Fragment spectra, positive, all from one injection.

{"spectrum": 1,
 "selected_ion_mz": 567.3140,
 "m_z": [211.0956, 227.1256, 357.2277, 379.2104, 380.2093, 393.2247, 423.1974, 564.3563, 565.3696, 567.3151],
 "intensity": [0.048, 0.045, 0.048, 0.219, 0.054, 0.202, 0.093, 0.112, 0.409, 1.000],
 "label": ["C11H15O4+", "C10H20NaO4+", "C19H33O6+", "C21H31O6+", "", "", "C20H32NaO8+", "", "", "C28H48NaO10+ precursor"]}
Assignment: Best ion formula, uncertain: C28H48NaO10+. Estimated probability 0.68. RT = 7.4 min

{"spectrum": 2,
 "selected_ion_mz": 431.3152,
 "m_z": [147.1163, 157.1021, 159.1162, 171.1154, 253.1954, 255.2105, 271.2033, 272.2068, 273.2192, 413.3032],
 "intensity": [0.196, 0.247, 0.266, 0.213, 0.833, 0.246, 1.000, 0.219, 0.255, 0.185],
 "label": ["C11H15+", "", "C12H15+", "C13H15+", "C19H25+", "C19H27+", "", "", "C19H29O+", "C27H41O3+"]}
Assignment: C27H43O4+; most likely C27H42O4 as [M+H]+. No structure assigned. Likely class: Steroids and steroid derivatives. A better scan would help confirm this. Estimated probability 0.79. RT = 7.3 min.
Candidates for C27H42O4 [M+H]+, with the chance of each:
Isonarthogenin, CC1C2C(CC3C4CC=C5CC(O)CCC5(C)C4CCC32C)OC12CCC(CO)CO2: 5%
CC1C2C(CC3C4CCC5CC(O)CCC5(C)C4C=CC32C)OC12CCC(C)(O)CO2: 5%
CC(C=O)CCC1(O)OC2CC3C4CC=C5CC(O)CCC5(C)C4CCC3(C)C2C1C: 3%
Nuatigenin, CC1C2C(CC3C4CC=C5CC(O)CCC5(C)C4CCC32C)OC12CCC(C)(CO)O2: 3%
CC(CCC1OC2CC3C4CC=C5CC(O)CCC5(C)C4CCC3(C)C2C1C)C(=O)O: 3%
none of these: 81%

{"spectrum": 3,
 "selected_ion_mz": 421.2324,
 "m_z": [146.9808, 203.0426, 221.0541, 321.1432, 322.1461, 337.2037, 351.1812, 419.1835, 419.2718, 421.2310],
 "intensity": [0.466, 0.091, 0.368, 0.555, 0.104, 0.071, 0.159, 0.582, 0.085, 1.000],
 "label": ["C2H5NaO4P+", "", "C6H15NaO5P+", "C12H27NaO6P+", "", "", "", "", "", "C18H39NaO7P+ precursor"]}
Assignment: Ion formula C18H39NaO7P+; adduct and structure open. Likely class: Organic phosphoric acids and derivatives. A better scan would help confirm this. Estimated probability 0.98. RT = 7.4 min

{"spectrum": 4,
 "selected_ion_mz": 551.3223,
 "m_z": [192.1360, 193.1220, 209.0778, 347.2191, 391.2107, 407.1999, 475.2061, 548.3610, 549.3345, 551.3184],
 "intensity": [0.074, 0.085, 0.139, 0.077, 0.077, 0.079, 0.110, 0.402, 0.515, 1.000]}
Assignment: No formula scored well. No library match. RT = 7.4 min

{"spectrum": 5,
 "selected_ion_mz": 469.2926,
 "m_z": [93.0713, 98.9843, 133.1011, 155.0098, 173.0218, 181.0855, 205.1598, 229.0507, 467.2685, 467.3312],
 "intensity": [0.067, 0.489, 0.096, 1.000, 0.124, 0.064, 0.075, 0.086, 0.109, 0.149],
 "label": ["", "H4O4P+", "C10H13+", "C3H8O5P+", "", "C10H13O3+", "", "", "", ""]}
Assignment: A weak lead: LPG O-16:1, C22H45O8P, [M+H]+. A better scan would help confirm this. Estimated probability 0.62. RT = 7.4 min

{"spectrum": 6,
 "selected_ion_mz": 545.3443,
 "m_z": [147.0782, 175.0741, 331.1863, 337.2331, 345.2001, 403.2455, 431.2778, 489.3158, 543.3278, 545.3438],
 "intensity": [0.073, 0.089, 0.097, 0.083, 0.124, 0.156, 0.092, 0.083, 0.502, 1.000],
 "label": ["C8H12NaO+", "C11H11O2+", "C18H28NaO4+", "C18H34NaO4+", "", "", "", "C27H46NaO6+", "", "C30H50NaO7+ precursor"]}
Assignment: Best ion formula, uncertain: C30H50NaO7+. Estimated probability 0.53. RT = 7.5 min

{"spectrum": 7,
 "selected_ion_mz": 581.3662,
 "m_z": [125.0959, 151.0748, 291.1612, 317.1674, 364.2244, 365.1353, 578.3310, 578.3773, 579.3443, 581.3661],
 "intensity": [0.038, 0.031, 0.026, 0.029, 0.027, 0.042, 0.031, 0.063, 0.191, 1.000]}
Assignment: Low-mass fragments fit 125.0959 C8H13O+. No formula scored well. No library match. RT = 7.3 min

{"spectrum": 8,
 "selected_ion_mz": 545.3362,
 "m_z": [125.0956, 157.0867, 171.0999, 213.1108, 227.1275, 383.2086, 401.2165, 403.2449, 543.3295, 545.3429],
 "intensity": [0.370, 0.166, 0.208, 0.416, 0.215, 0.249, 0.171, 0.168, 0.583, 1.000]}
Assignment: No formula scored well. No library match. RT = 7.4 min

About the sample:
Organism: Homo sapiens
Mass spectrometer: maXis
Preparation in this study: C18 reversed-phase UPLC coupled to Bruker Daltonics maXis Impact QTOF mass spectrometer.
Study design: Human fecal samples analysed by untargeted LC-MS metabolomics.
Material: feces
Method: C18 reversed-phase UPLC, Bruker maXis Impact QTOF
Title: ONR - Human- QTOF
